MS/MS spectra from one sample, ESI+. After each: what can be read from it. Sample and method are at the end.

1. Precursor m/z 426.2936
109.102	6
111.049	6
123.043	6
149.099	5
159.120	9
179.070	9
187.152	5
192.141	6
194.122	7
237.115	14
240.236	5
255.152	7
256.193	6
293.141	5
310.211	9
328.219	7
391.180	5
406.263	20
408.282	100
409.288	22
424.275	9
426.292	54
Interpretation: Mass differences fit H2O to 408.282. Fragments with one fitting formula: 109.102 C8H13+. Formula: undetermined. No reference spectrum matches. It comes off at 5.2 min.

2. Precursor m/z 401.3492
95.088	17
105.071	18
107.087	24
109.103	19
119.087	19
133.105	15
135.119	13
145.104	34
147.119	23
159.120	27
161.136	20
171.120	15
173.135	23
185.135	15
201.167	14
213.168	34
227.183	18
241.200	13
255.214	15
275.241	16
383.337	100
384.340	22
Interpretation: Mass differences fit H2O to 383.337. Fragments with one fitting formula: 105.071 C8H9+. Formula: undetermined. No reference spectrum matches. It comes off at 5.5 min.

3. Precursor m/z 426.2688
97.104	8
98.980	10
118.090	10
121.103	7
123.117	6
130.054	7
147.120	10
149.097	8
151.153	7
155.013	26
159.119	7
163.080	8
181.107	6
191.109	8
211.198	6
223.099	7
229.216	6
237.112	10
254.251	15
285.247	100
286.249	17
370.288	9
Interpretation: Fragments with one fitting formula: 149.097 C10H13O+, 123.117 C9H15+. Formula: undetermined. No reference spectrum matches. It comes off at 5.8 min.

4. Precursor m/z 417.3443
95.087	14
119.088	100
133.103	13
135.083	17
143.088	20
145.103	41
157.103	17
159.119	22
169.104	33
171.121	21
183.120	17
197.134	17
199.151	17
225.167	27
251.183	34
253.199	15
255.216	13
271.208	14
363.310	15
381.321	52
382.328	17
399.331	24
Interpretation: Mass differences fit 2 H2O to 381.321. Fragments with one fitting formula: 95.087 C7H11+. Formula: undetermined. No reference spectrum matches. It comes off at 5.9 min.

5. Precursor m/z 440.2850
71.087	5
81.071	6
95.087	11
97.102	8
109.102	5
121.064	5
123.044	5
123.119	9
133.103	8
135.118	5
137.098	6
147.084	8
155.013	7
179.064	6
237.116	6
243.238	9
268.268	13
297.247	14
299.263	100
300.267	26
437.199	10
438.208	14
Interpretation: Fragments with one fitting formula: 137.098 C9H13O+, 135.118 C10H15+, 109.102 C8H13+, 97.102 C7H13+, 81.071 C6H9+. Formula: undetermined. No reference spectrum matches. It comes off at 6.0 min.

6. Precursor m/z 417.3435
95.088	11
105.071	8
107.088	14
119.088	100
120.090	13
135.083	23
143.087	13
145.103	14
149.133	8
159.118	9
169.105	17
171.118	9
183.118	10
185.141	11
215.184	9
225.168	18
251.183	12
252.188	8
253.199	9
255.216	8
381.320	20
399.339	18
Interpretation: Fragments with one fitting formula: 159.118 C12H15+, 149.133 C11H17+, 143.087 C11H11+, 105.071 C8H9+. Formula: undetermined. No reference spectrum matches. It comes off at 6.0 min.

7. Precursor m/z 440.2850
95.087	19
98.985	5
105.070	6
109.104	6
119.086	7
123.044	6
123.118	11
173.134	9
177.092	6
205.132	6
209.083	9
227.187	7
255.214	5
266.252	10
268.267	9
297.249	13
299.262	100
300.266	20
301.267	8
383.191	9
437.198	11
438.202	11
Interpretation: Fragments with one fitting formula: 123.118 C9H15+, 119.086 C9H11+, 105.070 C8H9+. Formula: undetermined. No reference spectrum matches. It comes off at 6.0 min.

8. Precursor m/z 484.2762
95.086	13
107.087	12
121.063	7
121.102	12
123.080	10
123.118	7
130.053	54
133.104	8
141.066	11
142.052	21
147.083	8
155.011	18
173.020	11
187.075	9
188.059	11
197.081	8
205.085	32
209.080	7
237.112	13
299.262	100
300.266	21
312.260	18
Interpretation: Fragments with one fitting formula: 141.066 C6H9N2O2+, 123.118 C9H15+, 121.102 C9H13+, 95.086 C7H11+. Formula: undetermined. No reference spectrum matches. It comes off at 6.0 min.

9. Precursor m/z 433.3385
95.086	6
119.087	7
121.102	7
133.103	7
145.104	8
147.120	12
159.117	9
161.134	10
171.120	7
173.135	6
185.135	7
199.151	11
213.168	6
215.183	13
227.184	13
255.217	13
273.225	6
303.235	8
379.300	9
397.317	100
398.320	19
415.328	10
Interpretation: Mass differences fit H2O to 415.328, 2 H2O to 397.317. Fragments with one fitting formula: 161.134 C12H17+, 159.117 C12H15+, 121.102 C9H13+, 119.087 C9H11+, 95.086 C7H11+. Formula: undetermined. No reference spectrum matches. It comes off at 6.6 min.

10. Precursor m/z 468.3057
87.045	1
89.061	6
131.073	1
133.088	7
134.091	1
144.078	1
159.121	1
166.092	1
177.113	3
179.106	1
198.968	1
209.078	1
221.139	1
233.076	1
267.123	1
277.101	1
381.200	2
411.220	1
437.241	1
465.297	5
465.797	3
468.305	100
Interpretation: Fragments with one fitting formula: 89.061 C4H9O2+, 87.045 C4H7O2+. Often a marker: 89.061 (polyethylene glycol unit); isomers are possible. Formula: undetermined. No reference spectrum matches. It comes off at 6.8 min.

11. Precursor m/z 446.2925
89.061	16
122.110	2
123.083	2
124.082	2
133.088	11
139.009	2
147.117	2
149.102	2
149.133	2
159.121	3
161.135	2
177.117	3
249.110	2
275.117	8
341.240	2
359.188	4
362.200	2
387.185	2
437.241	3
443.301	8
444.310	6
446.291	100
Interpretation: Fragments with one fitting formula: 149.133 C11H17+, 147.117 C11H15+, 89.061 C4H9O2+. Often a marker: 89.061 (polyethylene glycol unit); isomers are possible. Formula: undetermined. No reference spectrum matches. It comes off at 6.9 min.

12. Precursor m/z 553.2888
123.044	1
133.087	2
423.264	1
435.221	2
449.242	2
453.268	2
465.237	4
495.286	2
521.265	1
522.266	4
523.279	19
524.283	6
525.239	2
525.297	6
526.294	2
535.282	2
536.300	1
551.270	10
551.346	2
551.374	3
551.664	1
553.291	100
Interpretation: Mass differences fit CO to 525.297, CH2O to 523.279. Formula: undetermined. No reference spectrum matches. It comes off at 6.9 min.

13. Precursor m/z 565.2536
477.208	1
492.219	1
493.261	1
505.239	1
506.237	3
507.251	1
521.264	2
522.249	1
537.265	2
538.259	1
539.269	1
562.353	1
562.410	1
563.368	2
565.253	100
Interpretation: Mass differences fit HNCO to 522.249, CO2 to 521.264. Formula: undetermined. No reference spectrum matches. It comes off at 7.0 min.

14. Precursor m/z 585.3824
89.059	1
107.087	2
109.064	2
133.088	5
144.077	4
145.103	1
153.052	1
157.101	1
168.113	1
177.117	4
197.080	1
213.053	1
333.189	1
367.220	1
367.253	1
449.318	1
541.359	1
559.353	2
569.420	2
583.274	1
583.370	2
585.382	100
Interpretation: Fragments with one fitting formula: 157.101 C12H13+, 107.087 C8H11+, 89.059 C4H9O2+. Often a marker: 89.059 (polyethylene glycol unit); isomers are possible. Formula: undetermined. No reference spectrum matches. It comes off at 7.1 min.

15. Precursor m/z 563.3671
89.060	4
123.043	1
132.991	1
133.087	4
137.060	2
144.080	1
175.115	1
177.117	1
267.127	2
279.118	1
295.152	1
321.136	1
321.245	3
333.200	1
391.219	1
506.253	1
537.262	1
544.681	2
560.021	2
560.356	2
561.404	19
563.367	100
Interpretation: Fragments with one fitting formula: 133.087 C6H13O3+, 89.060 C4H9O2+. Often a marker: 133.087 (polyethylene glycol unit), 89.060 (polyethylene glycol unit); isomers are possible. Formula: undetermined. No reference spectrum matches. It comes off at 7.1 min.

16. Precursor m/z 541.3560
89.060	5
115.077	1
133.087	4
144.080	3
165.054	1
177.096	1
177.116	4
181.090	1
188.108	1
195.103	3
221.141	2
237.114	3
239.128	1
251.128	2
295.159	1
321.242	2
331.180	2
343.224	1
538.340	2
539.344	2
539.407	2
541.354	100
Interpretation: Ion formula probably C26H53O11+. This spectrum alone may not be enough to confirm it. It comes off at 7.2 min.

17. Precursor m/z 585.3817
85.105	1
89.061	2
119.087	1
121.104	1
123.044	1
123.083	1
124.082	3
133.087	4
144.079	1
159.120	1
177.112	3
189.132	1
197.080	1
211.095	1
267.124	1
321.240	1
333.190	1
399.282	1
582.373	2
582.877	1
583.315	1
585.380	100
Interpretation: Fragments with one fitting formula: 119.087 C9H11+, 89.061 C4H9O2+. Often a marker: 89.061 (polyethylene glycol unit); isomers are possible. Formula: undetermined. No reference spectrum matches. It comes off at 7.2 min.

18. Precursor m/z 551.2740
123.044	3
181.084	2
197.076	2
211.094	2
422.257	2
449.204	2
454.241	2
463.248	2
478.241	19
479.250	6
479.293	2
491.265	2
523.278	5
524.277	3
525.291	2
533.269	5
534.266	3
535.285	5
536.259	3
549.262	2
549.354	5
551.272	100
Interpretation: Mass differences fit CO to 523.278. Candidate ion formulas, none certain: C29H40N2NaO7+, score 0.10. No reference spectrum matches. It comes off at 7.7 min.

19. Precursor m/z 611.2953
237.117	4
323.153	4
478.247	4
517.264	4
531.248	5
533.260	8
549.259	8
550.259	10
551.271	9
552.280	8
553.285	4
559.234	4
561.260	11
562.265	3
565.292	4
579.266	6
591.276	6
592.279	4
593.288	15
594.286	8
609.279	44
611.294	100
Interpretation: Mass differences fit H2O to 593.288, C2H4O2 to 551.271. Formula: undetermined. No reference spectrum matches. It comes off at 7.8 min.

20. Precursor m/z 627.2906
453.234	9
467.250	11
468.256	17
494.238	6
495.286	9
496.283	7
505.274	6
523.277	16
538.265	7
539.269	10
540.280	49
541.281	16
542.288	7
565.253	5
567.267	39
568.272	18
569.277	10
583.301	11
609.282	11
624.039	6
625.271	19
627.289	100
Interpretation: Mass differences fit H2O to 609.282, CO2 to 583.301, C2H4O2 to 567.267. Formula: undetermined. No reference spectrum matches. It comes off at 7.9 min.

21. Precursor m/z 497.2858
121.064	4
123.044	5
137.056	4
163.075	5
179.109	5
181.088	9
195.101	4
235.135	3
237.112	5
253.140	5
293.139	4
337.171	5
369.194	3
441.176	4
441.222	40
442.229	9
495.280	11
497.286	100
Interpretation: Mass differences fit C4H8 to 441.222. Candidate ion formulas, none certain: C25H41N2O8+, score 0.14. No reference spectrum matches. It comes off at 8.0 min.

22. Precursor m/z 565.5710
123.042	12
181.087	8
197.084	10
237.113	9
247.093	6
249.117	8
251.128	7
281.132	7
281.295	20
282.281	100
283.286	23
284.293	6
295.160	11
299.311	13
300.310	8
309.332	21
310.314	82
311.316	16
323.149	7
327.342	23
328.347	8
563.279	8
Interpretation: Ion formula probably C36H73N2O2+. A better scan would help confirm this. It comes off at 9.0 min.

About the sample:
Organism: Ceratotherium simum simum
Acquired on: maXis
Preparation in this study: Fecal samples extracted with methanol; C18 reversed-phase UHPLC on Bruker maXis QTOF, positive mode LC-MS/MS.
Extract: methanol
Method: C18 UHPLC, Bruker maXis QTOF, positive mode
Material: feces
Project: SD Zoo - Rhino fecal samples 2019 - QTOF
